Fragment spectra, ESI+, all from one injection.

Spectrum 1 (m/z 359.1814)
(88.076 2%); (273.146 3%) [C15H22NaO3+ (C4H6O2 lost)]; (341.172 29%) [C19H26NaO4+ (H2O lost)]; (341.209 7%); (359.181 100%) [precursor]
Result: Best ion formula, uncertain: C19H28NaO5+. Another ion of the same compound would help confirm this. Estimated probability 0.82. RT = 5.7 min

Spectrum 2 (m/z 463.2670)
(81.070 43%) [C6H9+]; (93.070 31%) [C7H9+]; (95.086 48%) [C7H11+]; (107.086 38%) [C8H11+]; (109.101 33%) [C8H13+]; (119.086 39%) [C9H11+]; (121.101 37%) [C9H13+]; (133.101 39%) [C10H13+]; (135.117 27%) [C10H15+]; (147.117 38%) [C11H15+]; (159.117 42%) [C12H15+]; (161.132 37%) [C12H17+]; (171.117 26%) [C13H15+]; (173.133 27%) [C13H17+]; (189.164 31%) [C14H21+]; (199.148 27%) [C15H19+]; (255.210 100%) [C19H27+]; (283.206 30%) [C20H27O+]
Result: Best ion formula, uncertain: C26H39O7+. Estimated probability 0.50. RT = 5.8 min

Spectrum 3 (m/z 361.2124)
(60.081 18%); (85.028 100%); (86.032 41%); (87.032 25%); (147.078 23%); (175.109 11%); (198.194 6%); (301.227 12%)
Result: Small ions: 85.028 C4H5O2+, 60.081 C3H10N+. RT = 5.8 min

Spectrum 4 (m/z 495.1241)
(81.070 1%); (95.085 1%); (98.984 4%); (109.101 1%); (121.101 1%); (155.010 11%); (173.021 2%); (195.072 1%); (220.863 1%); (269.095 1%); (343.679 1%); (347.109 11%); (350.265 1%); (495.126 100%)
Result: Formula candidates: C24H24NaO10+, score 0.72; C21H28KO11+, score 0.20. The first would be C24H24O10 as [M+Na]+. Assuming C24H24NaO10+: fragments: 347.109 C16H20NaO7+, 269.095 C18H14NaO+, 173.021 C8H6NaO3+, 121.101 C9H13+, 109.101 C8H13+, 95.085 C7H11+, 81.070 C6H9+. RT = 5.9 min

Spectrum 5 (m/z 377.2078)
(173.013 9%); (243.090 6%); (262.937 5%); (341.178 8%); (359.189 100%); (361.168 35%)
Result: Best ion formula, uncertain: C20H34KO4+. Another ion of the same compound would help confirm this. Much of the strong signal is not assigned to this ion. RT = 6.0 min

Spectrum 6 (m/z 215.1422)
(57.070 27%) [C4H9+]; (71.086 16%) [C5H11+]; (123.955 21%); (131.086 15%) [C10H11+ (C5H8O lost)]; (132.955 53%); (133.930 55%); (145.101 94%) [C11H13+ (C4H6O lost)]; (149.940 26%); (150.966 100%); (151.941 76%); (155.086 21%) [C12H11+ (C3H8O lost)]; (157.102 31%) [C12H13+ (C3H6O lost)]; (159.117 17%) [C12H15+ (C3H4O lost)]; (173.096 24%) [C12H13O+ (C3H6 lost)]; (173.982 17%); (174.957 17%); (197.133 95%) [C15H17+ (H2O lost)]; (215.143 44%) [precursor]
Result: Ion formula C15H19O+; adduct and structure open. Estimated probability 0.98. RT = 6.0 min.
Chance of each structure for C15H20O2 [M+H-H2O]+: alpha-Cyclocostunolide, C=C1C(=O)OC2C1CCC1(C)CCC=C(C)C21 (14%); C=C1CCCC2C(=C)C(=O)OC23C(C)CCC13 (5%); something else (81%)

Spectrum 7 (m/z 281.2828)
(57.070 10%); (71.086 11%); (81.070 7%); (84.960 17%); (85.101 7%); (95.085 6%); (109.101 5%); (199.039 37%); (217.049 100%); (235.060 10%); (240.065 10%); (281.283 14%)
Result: Best ion formula, uncertain: C19H37O+. The call may need more than this one scan. Much of the strong signal is not assigned to this ion. RT = 6.2 min

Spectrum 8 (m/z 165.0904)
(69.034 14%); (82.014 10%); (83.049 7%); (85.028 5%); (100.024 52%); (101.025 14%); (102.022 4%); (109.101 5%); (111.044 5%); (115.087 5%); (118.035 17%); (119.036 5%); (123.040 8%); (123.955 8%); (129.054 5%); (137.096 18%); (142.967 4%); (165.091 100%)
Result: Best ion formula, uncertain: C10H13O2+. RT = 6.3 min

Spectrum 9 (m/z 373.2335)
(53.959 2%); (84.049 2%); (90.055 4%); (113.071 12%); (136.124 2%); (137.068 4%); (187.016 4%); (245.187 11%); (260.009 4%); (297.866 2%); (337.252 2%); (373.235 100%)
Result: Best ion formula, uncertain: C21H34NaO4+. Another ion of the same compound would help confirm this. RT = 6.7 min

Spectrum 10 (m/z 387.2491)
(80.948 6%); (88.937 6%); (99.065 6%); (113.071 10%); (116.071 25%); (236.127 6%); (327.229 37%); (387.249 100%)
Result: Ion formula C22H36NaO4+; adduct and structure open. Another ion of the same compound would help confirm this. RT = 6.9 min

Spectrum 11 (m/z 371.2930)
(81.070 41%) [C6H9+]; (95.085 40%) [C7H11+]; (107.086 27%) [C8H11+]; (109.101 29%) [C8H13+]; (115.075 59%) [C6H11O2+]; (121.101 34%) [C9H13+]; (135.117 57%) [C10H15+]; (147.117 42%) [C11H15+]; (149.133 42%) [C11H17+]; (161.133 54%) [C12H17+]; (163.148 32%) [C12H19+]; (175.148 52%) [C13H19+]; (189.164 35%) [C14H21+]; (201.163 39%) [C15H21+]; (215.179 52%) [C16H23+]; (229.195 24%) [C17H25+]; (339.268 27%) [C24H35O+ (CH4O lost)]; (371.294 100%) [precursor]
Result: [M+H-2H2O]+ of C25H42O4; probably Methyl Deoxycholate, COC(=O)CCC(C)C1CCC2C3CCC4CC(O)CCC4(C)C3CC(O)C12C or a near isomer. Likely class: Steroids and steroid derivatives. Estimated probability 0.83. RT = 6.9 min.
Chance of each structure: Methyl Deoxycholate, COC(=O)CCC(C)C1CCC2C3CCC4CC(O)CCC4(C)C3CC(O)C12C as [M+H-2H2O]+ (48%); COC(=O)CCC(C)C1CCC2C3C(O)CC4CC(O)CCC4(C)C3CCC12C as [M+H-2H2O]+ (6%); COC(=O)CCC(C)C1CCC2C3CCC4C=CCCC4(C)C3CC(O)C12C as [M+H-H2O]+ (5%); COC(=O)CCC(C)C1CCC2C3CCC4CC(O)CCC4(C)C3C(O)CC12C as [M+H-2H2O]+ (5%); CC(CCC(=O)O)C1(C)CCC2C3C(O)CC4CC(O)CCC4(C)C3CCC21C as [M+H-2H2O]+ (3%); something else (33%)

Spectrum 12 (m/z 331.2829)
(57.070 29%) [C4H9+]; (69.070 64%) [C5H9+]; (81.070 51%) [C6H9+]; (83.085 60%) [C6H11+]; (95.086 44%) [C7H11+]; (97.101 60%) [C7H13+]; (109.101 35%) [C8H13+]; (121.101 25%) [C9H13+]; (133.101 28%) [C10H13+]; (135.117 24%) [C10H15+]; (147.117 30%) [C11H15+]; (149.133 30%) [C11H17+]; (161.132 35%) [C12H17+]; (163.148 23%) [C12H19+]; (175.148 27%) [C13H19+]; (245.226 100%) [C18H29+ (CH10O4 lost)]; (263.237 51%) [C18H31O+ (CH8O3 lost)]; (289.153 26%)
Result: Tentatively methyl 10,18-dihydroxyoctadecanoate, COC(=O)CCCCCCCCC(O)CCCCCCCCO or a related isomer (C19H38O4, [M+H]+). Likely class: Fatty Acyls. Estimated probability 0.51. RT = 7.0 min.
Chance of each structure for C19H38O4 [M+H]+: methyl 9,18-dihydroxyoctadecanoate, COC(=O)CCCCCCCC(O)CCCCCCCCCO (18%); methyl 10,18-dihydroxyoctadecanoate, COC(=O)CCCCCCCCC(O)CCCCCCCCO (16%); methyl 9,10-dihydroxyoctadecanoate, CCCCCCCCC(O)C(O)CCCCCCCC(=O)OC (4%); something else (62%)

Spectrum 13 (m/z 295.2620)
(67.054 31%) [C5H7+]; (69.070 79%) [C5H9+]; (81.070 73%) [C6H9+]; (83.085 73%) [C6H11+]; (95.085 69%) [C7H11+]; (97.101 85%) [C7H13+]; (109.101 61%) [C8H13+]; (111.117 36%) [C8H15+]; (121.101 40%) [C9H13+]; (123.117 35%) [C9H15+]; (133.101 45%) [C10H13+]; (135.117 43%) [C10H15+]; (147.117 38%) [C11H15+]; (149.132 39%) [C11H17+]; (161.133 33%) [C12H17+]; (163.148 32%) [C12H19+]; (245.226 100%) [C18H29+ (CH6O2 lost)]; (263.237 61%) [C18H31O+ (CH4O lost)]
Result: Ion C19H35O2+, likely [M+H]+ of C19H34O2; structure open. Likely class: Fatty Acyls. Estimated probability 0.82. RT = 7.1 min

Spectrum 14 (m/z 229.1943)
(81.070 4%) [C6H9+]; (107.085 9%) [C8H11+]; (109.101 7%) [C8H13+]; (113.964 5%); (115.087 45%); (116.952 4%); (119.086 8%) [C9H11+]; (121.102 10%) [C9H13+]; (133.101 3%) [C10H13+ (C7H12 lost)]; (135.117 4%) [C10H15+ (C7H10 lost)]; (145.101 4%) [C11H13+ (C6H12 lost)]; (159.117 21%) [C12H15+ (C5H10 lost)]; (163.965 4%); (164.984 21%); (173.132 24%) [C13H17+ (C4H8 lost)]; (187.148 12%) [C14H19+ (C3H6 lost)]; (188.000 4%); (229.195 100%) [precursor]
Result: Ion formula C17H25+; adduct and structure open. Another ion of the same compound would help confirm this. Estimated probability 0.95. RT = 7.1 min

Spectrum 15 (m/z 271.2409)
(69.070 18%) [C5H9+]; (81.070 23%) [C6H9+]; (83.085 16%) [C6H11+]; (85.101 36%) [C6H13+]; (95.085 33%) [C7H11+]; (97.101 17%) [C7H13+]; (107.085 20%) [C8H11+]; (109.101 33%) [C8H13+]; (113.096 55%); (121.101 18%) [C9H13+]; (123.117 20%) [C9H15+]; (135.117 16%) [C10H15+]; (147.117 20%) [C11H15+]; (149.133 18%) [C11H17+]; (161.132 25%) [C12H17+]; (175.148 19%) [C13H19+ (C7H12 lost)]; (215.179 17%) [C16H23+ (C4H8 lost)]; (271.242 100%) [precursor]
Result: Ion formula C20H31+; adduct and structure open. Estimated probability 1.00. RT = 7.2 min

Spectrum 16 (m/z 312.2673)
(81.070 10%) [C6H9+]; (95.086 16%) [C7H11+]; (107.086 10%) [C8H11+]; (109.101 20%) [C8H13+]; (119.085 11%) [C9H11+]; (121.101 10%) [C9H13+]; (123.117 13%) [C9H15+]; (135.117 9%) [C10H15+]; (147.117 14%) [C11H15+]; (149.133 12%) [C11H17+]; (161.132 17%) [C12H17+]; (163.148 9%) [C12H19+]; (175.148 11%) [C13H19+]; (199.039 17%); (215.180 27%) [C16H23+ (C6H11N lost)]; (217.050 37%); (271.242 32%) [C20H31+ (C2H3N lost)]; (312.268 100%) [precursor]
Result: Ion formula C22H34N+; adduct and structure open. Another ion of the same compound would help confirm this. Estimated probability 0.94. RT = 7.3 min

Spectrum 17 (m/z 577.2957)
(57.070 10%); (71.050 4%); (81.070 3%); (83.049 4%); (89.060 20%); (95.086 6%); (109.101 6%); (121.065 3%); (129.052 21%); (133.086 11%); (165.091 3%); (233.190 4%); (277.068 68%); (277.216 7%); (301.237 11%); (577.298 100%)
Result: Small ions: 133.086 C6H13O3+, 109.101 C8H13+, 95.086 C7H11+, 89.060 C4H9O2+, 83.049 C5H7O+, 81.070 C6H9+, 71.050 C4H7O+, 57.070 C4H9+. Formula candidates: C29H46NaO10+, score 0.25. RT = 7.3 min

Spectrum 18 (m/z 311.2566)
(67.054 20%) [C5H7+]; (69.070 17%) [C5H9+]; (71.086 87%) [C5H11+]; (81.070 54%) [C6H9+]; (95.086 47%) [C7H11+]; (99.080 100%) [C6H11O+]; (107.085 17%) [C8H11+]; (109.101 29%) [C8H13+]; (121.101 37%) [C9H13+]; (123.117 17%) [C9H15+]; (135.117 15%) [C10H15+]; (139.112 31%) [C9H15O+]; (147.117 60%) [C11H15+]; (153.127 16%) [C10H17O+]; (165.127 19%) [C11H17O+]; (243.211 21%) [C18H27+ (CH8O3 lost)]; (261.221 33%) [C18H29O+ (CH6O2 lost)]; (279.231 53%) [C18H31O2+ (CH4O lost)]
Result: Tentatively the lipid FA 18:2;O methyl ester (C19H34O3, [M+H]+). Estimated probability 0.65. RT = 7.4 min

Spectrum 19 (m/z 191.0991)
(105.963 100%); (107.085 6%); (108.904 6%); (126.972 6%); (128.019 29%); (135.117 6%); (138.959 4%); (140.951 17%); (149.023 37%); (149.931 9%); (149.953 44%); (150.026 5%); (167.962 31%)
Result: Unassigned. RT = 7.5 min

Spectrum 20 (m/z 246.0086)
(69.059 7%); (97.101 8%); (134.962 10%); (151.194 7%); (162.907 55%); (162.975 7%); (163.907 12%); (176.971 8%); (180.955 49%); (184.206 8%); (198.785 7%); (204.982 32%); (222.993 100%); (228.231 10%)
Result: Likely inorganic or metal-containing ion. Estimated probability 0.80. RT = 7.6 min

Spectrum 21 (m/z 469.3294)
(95.085 34%) [C7H11+]; (109.101 18%) [C8H13+]; (119.086 7%) [C9H11+]; (121.102 7%) [C9H13+]; (133.101 9%) [C10H13+]; (147.117 11%) [C11H15+]; (159.117 10%) [C12H15+]; (161.133 28%) [C12H17+]; (175.148 10%) [C13H19+]; (187.148 29%) [C14H19+]; (189.164 57%) [C14H21+]; (201.163 11%) [C15H21+]; (203.179 10%) [C15H23+]; (217.160 8%); (235.169 11%) [C15H23O2+]; (343.221 100%); (372.192 10%); (423.324 31%)
Result: Ion C30H45O4+, likely [M+H]+ of C30H44O4; structure open. Estimated probability 0.82. RT = 7.9 min

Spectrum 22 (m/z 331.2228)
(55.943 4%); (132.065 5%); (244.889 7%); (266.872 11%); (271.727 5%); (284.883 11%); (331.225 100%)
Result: Ion formula C19H32NaO3+; adduct and structure open. Another ion of the same compound would help confirm this. RT = 8.2 min

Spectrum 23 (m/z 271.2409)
(81.070 13%) [C6H9+]; (95.086 16%) [C7H11+]; (107.086 12%) [C8H11+]; (109.101 15%) [C8H13+]; (119.085 7%) [C9H11+]; (121.101 17%) [C9H13+]; (123.117 13%) [C9H15+]; (135.003 42%); (135.117 10%) [C10H15+]; (147.117 13%) [C11H15+]; (149.132 17%) [C11H17+]; (159.117 9%) [C12H15+]; (161.132 20%) [C12H17+]; (163.148 14%) [C12H19+]; (175.148 12%) [C13H19+ (C7H12 lost)]; (201.164 15%) [C15H21+ (C5H10 lost)]; (215.179 22%) [C16H23+ (C4H8 lost)]; (271.242 100%) [precursor]
Result: Ion formula C20H31+; adduct and structure open. Estimated probability 1.00. RT = 8.2 min

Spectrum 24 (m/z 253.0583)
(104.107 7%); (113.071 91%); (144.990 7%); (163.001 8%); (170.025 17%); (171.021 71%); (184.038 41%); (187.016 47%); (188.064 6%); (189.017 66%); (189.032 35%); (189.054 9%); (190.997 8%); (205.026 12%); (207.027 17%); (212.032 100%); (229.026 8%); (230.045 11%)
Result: Small ions: 113.071 C5H9N2O+, 104.107 C5H14NO+. RT = 12.0 min

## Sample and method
Organism or sample type: Ursus arctos
Acquired on: Q Exactive
Preparation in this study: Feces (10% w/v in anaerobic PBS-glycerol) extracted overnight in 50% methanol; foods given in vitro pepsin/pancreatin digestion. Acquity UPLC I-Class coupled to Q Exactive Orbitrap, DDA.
Method: LC-MS/MS, Q Exactive, DDA
Material: feces
Extract: 50% methanol
Dataset: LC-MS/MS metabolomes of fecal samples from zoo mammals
Keywords: Feces
Accession: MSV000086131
